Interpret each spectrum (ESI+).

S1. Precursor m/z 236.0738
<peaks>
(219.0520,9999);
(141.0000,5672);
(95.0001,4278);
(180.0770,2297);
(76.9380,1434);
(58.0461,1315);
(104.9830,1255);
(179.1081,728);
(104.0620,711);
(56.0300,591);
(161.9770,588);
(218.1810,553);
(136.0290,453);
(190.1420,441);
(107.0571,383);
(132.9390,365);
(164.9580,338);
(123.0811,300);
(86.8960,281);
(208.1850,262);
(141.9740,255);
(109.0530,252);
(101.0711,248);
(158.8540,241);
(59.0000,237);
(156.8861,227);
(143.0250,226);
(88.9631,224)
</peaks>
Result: Tentative composition C12H14NO2S+. RT = 11.2 min

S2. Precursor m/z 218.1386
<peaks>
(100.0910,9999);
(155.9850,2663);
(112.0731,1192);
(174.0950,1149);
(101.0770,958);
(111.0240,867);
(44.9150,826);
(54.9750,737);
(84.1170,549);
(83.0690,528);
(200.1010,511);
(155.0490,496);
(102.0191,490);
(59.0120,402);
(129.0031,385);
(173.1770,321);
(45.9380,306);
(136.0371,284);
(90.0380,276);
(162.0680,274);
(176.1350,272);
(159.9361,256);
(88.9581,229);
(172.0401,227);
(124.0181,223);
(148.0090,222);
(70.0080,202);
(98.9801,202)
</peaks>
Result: Tentative composition C10H20NO4+. Some main peaks are unassigned, so the spectrum may be mixed. RT = 11.3 min

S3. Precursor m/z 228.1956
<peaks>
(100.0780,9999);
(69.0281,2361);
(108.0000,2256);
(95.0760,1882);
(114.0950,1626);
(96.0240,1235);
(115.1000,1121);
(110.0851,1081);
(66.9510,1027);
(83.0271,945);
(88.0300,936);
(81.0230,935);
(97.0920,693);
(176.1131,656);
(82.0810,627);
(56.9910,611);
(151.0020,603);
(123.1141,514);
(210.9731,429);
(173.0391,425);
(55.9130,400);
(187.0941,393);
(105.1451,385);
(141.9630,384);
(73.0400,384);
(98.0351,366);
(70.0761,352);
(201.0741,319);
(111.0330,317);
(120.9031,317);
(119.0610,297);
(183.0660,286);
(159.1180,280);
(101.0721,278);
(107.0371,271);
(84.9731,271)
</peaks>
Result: Tentative composition C13H26NO2+. Some main peaks are unassigned, so the spectrum may be mixed. RT = 11.2 min

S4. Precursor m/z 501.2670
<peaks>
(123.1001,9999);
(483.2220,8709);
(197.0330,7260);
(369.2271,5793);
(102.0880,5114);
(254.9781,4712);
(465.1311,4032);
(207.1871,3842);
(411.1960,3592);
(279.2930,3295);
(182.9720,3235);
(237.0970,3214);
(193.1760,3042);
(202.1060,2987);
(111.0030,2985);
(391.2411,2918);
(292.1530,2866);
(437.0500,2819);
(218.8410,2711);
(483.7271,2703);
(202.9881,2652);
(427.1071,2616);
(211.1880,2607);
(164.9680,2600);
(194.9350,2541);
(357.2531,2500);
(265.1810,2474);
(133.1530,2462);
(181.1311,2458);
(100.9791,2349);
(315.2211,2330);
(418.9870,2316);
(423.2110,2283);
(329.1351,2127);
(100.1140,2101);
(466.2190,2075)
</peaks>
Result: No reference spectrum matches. Formula: undetermined. RT = 11.2 min

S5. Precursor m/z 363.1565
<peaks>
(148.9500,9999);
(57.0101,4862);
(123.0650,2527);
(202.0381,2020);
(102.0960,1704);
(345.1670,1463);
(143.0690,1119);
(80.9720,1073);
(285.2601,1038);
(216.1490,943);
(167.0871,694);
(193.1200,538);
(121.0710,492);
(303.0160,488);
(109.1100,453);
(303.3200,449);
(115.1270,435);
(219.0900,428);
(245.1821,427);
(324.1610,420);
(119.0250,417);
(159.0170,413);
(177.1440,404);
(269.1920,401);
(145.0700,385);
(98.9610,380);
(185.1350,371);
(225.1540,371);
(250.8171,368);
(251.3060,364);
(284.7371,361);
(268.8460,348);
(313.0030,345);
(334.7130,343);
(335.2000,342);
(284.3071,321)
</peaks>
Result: Tentative composition C21H24NaO4+. Some main peaks are unassigned, so the spectrum may be mixed. RT = 11.3 min

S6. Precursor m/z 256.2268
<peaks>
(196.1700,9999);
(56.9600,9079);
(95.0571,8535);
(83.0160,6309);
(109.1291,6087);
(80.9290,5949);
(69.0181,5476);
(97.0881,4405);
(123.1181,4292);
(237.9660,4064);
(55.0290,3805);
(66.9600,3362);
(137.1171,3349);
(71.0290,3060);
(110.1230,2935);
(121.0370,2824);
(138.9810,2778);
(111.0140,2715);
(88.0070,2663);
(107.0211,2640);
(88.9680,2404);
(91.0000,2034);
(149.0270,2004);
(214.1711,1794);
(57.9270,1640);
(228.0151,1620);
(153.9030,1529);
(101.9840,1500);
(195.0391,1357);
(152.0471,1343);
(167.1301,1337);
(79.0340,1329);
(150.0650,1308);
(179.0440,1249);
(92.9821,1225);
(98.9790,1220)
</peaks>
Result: Tentative composition C15H30NO2+. RT = 11.2 min

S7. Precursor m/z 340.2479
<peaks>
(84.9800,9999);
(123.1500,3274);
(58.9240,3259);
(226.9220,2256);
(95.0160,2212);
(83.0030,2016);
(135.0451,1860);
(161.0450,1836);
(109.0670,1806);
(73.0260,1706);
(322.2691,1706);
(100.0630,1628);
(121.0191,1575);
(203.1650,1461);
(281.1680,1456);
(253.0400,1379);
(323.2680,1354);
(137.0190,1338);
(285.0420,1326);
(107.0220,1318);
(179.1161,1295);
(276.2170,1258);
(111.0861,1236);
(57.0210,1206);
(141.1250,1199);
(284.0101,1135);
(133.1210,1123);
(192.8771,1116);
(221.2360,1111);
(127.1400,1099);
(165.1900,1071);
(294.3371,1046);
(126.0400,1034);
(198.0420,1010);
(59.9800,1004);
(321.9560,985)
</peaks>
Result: Tentative composition C19H34NO4+. A better scan would help confirm this. RT = 11.3 min

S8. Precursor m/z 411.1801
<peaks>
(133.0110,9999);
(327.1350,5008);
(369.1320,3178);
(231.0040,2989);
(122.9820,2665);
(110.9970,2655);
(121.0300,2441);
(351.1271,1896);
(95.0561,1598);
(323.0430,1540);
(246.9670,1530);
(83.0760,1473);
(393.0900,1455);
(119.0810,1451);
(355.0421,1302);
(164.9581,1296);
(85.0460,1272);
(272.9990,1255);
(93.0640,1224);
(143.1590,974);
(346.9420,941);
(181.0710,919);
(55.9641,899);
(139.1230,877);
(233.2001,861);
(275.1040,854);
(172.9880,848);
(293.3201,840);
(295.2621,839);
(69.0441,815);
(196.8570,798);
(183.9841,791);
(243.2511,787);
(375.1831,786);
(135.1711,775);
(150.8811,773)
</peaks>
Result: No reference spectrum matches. Formula: undetermined. Losses from the precursor: C3H6 to 369.1320. RT = 11.2 min

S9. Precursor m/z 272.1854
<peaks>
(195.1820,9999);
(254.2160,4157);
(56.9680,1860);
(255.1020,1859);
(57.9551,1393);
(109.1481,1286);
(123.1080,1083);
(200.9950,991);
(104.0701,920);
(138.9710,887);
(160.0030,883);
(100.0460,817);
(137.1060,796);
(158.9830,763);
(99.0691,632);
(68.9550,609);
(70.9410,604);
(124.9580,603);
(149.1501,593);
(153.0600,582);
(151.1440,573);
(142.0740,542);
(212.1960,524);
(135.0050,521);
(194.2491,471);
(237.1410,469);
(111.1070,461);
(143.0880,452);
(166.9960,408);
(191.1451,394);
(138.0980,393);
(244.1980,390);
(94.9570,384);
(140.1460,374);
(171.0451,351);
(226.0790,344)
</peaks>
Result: Tentative composition C14H26NO4+. A better scan would help confirm this. RT = 11.3 min

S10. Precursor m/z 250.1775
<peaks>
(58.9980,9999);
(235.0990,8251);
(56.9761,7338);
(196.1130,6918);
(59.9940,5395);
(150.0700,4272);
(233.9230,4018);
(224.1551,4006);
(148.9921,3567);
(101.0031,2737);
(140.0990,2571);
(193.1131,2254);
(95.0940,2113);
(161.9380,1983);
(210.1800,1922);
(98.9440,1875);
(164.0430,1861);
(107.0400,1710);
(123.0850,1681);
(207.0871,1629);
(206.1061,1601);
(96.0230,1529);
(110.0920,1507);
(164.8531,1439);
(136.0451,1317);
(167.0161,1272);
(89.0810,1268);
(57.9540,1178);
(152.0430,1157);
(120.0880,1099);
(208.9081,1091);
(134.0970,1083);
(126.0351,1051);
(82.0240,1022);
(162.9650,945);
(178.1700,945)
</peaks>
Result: Tentative composition C13H25NNaO2+. Another ion of the same compound would help confirm this. Some main peaks are unassigned, so the spectrum may be mixed. RT = 11.3 min

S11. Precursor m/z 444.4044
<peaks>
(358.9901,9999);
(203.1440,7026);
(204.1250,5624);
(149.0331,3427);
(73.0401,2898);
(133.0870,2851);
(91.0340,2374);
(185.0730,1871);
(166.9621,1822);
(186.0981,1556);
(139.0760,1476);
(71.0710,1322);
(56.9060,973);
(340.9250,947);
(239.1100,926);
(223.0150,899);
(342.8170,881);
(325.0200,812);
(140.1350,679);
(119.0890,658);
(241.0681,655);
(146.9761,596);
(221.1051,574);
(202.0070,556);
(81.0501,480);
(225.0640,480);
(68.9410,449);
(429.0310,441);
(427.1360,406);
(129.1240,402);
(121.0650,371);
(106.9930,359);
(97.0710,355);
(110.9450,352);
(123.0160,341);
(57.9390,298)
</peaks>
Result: Tentative composition C26H54NO4+. A better scan would help confirm this. Some main peaks are unassigned, so the spectrum may be mixed. RT = 11.3 min

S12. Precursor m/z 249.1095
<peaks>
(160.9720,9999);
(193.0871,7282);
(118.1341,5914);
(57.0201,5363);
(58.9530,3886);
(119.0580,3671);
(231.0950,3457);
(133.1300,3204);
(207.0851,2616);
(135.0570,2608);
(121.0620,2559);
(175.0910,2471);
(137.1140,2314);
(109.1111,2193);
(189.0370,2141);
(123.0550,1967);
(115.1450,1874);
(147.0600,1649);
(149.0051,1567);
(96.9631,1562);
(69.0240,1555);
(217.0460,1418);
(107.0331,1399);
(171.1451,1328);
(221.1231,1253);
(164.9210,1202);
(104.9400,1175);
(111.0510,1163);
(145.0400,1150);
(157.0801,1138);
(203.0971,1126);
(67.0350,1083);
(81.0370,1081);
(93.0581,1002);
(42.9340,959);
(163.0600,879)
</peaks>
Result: The ion is C12H18NaO4+. Another ion of the same compound would help confirm this. Some main peaks are unassigned, so the spectrum may be mixed. RT = 11.3 min

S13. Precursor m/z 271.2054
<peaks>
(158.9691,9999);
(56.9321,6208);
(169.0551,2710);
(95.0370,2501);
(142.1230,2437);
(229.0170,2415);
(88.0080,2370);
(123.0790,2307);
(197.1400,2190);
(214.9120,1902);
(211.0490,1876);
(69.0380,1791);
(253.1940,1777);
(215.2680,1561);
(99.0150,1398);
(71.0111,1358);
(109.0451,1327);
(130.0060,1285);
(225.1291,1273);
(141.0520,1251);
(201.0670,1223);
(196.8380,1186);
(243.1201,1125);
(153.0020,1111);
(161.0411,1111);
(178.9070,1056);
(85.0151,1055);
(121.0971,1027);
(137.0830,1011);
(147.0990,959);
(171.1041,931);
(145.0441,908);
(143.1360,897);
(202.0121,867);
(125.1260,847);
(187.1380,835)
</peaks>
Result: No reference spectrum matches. Formula: undetermined. Losses from the precursor: H2O to 253.1940. RT = 11.2 min

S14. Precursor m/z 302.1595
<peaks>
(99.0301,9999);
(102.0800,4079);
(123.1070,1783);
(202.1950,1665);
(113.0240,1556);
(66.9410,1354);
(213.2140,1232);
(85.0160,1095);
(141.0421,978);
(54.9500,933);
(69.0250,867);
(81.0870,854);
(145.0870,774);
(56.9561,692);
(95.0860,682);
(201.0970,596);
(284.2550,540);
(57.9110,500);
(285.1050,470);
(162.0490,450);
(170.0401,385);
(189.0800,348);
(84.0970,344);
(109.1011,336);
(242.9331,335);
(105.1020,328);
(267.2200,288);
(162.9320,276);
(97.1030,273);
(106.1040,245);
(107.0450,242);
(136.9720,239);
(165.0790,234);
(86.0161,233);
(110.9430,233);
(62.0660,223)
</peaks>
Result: The ion is C14H24NO6+. A better scan would help confirm this. RT = 11.3 min

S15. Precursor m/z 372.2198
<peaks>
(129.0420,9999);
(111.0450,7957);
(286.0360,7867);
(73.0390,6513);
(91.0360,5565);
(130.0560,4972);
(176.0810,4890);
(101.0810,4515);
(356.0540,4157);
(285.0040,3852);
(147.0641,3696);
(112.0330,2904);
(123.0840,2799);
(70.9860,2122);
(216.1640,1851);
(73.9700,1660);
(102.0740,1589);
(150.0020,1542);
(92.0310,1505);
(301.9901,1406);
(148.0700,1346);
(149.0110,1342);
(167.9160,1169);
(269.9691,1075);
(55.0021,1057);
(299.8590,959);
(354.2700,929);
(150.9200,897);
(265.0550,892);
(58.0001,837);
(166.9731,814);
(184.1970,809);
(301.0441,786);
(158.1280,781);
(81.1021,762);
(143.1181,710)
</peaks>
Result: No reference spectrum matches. Formula: undetermined. RT = 11.2 min

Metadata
Source: Homo sapiens
Instrument: Orbitrap Eclipse
Study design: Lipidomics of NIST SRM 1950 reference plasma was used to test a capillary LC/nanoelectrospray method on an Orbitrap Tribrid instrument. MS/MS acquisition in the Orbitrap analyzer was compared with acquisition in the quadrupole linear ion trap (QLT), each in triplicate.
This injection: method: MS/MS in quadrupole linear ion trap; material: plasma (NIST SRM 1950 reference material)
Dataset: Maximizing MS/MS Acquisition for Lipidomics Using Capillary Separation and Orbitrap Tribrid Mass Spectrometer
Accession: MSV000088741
